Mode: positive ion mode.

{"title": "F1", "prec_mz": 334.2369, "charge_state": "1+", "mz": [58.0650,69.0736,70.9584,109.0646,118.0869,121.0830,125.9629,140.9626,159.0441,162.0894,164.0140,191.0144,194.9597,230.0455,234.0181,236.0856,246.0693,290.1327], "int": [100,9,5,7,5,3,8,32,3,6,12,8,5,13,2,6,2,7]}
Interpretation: Best ion formula, uncertain: C20H32NO3+. Estimated probability 0.83. Observed at 414 s.
Assigned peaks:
  m/z 58.0650 C3H8N+
  m/z 109.0646 C7H9O+
  m/z 118.0869 C5H12NO2+

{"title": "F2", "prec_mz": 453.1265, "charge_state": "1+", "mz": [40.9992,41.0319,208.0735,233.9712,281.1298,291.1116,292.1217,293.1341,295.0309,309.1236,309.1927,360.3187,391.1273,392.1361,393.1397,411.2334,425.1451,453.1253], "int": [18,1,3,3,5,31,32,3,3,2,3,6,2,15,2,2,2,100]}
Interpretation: Likely formula C21H22N2O8 ([M+Na]+, ion C21H22N2NaO8+). This ion alone may not settle the call. Estimated probability 0.79. Observed at 413 s.
Assigned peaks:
  m/z 40.9992 H2NaO+
  m/z 208.0735 C12H11NNaO+
  m/z 291.1116 C18H15N2O2+ loss of C3H7NaO6
  m/z 295.0309 C13H8N2NaO5+ loss of C8H14O3
  m/z 309.1236 C18H17N2O3+ loss of C3H5NaO5
  m/z 453.1253 C21H22N2NaO8+ precursor

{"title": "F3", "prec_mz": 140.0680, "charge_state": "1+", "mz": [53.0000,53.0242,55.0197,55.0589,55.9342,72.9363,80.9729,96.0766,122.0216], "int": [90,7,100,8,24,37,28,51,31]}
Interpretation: Ion formula C5H11NNaO2+; adduct and structure open. This scan alone may not settle the call. Much of the strong signal is not assigned to this ion. Observed at 415 s.

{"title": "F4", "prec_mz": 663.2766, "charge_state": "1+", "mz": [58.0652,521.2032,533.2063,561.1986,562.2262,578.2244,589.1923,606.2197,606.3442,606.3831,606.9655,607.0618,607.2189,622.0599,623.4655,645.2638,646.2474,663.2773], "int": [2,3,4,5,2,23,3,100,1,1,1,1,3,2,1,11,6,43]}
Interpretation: Formula candidates: C32H43N2O13+, score 0.47. Mass differences fit H2O to 645.2638. Observed at 421 s.

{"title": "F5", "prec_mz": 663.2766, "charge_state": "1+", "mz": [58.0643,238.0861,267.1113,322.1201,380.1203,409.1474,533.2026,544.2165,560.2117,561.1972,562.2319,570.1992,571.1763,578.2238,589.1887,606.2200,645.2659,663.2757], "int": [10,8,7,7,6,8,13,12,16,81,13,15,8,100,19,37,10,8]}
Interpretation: Small ions: 58.0643 C3H8N+. Observed at 423 s.

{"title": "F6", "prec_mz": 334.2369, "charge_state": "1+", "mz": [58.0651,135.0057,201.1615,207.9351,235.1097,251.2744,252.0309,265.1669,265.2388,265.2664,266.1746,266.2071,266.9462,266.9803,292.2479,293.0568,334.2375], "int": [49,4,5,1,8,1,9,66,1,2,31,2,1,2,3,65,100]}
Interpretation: Best ion formula, uncertain: C20H32NO3+. Estimated probability 0.74. Observed at 413 s.
Assigned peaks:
  m/z 58.0651 C3H8N+
  m/z 265.1669 C15H23NO3+•
  m/z 266.1746 C15H24NO3+ loss of C5H8
  m/z 334.2375 C20H32NO3+ precursor

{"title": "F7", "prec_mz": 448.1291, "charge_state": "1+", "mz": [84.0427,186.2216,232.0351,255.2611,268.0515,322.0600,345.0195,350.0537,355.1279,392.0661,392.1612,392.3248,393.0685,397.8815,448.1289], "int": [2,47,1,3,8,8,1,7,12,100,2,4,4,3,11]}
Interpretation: Formula candidates: C18H28NO8P2+, score 0.43. Mass differences fit C4H8 to 392.0661. Observed at 413 s.

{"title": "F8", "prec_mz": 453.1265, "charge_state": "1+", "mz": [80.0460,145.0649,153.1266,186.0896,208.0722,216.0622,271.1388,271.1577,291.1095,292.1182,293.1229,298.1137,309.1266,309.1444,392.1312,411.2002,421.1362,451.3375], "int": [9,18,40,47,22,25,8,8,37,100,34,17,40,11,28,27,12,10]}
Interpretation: Likely formula C21H22N2O8 ([M+Na]+, ion C21H22N2NaO8+). This ion alone may not settle the call. Estimated probability 0.78. Observed at 413 s.
Assigned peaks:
  m/z 80.0460 C3H7NNa+
  m/z 145.0649 C10H9O+
  m/z 153.1266 C10H17O+
  m/z 208.0722 C12H11NNaO+
  m/z 216.0622 C10H11NNaO3+
  m/z 291.1095 C16H16N2NaO2+ loss of C5H6O6
  m/z 292.1182 C15H18NO5+ loss of C6H4NNaO3

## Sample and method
Sample origin: Aspergillus section Flavi
Mass spectrometer: Agilent Quadrupole Time-of-Flight LC/MS
Preparation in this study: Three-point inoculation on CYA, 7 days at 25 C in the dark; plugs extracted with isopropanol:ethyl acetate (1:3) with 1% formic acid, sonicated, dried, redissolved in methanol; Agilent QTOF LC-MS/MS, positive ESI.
Sample: material: agar culture plugs; medium: Czapek yeast agar (CYA); extract: isopropanol:ethyl acetate (1:3) with 1% formic acid; time: 7 days
Project: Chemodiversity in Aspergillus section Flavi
